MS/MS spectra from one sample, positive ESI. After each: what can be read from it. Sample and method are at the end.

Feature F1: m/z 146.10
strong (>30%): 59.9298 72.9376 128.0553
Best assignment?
Reads as inorganic or metal-containing ion. This scan alone may not settle the call. tR 529 s.

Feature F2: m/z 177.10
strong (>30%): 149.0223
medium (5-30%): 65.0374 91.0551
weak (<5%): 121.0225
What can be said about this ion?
Reads as inorganic or metal-containing ion. This scan alone may not settle the call. tR 530 s.

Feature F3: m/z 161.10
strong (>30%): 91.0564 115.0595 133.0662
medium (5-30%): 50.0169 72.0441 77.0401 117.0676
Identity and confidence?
Reads as inorganic or metal-containing ion. This scan alone may not settle the call. tR 530 s.

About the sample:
Organism or sample type: Mus musculus
Instrument: ABI Sciex 5600 TripleTOF
Study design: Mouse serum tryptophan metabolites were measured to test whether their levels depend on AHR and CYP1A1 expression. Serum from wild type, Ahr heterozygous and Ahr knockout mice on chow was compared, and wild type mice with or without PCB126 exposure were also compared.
Treatment: none (chow diet)
Genotype: wild type
Material: serum
Run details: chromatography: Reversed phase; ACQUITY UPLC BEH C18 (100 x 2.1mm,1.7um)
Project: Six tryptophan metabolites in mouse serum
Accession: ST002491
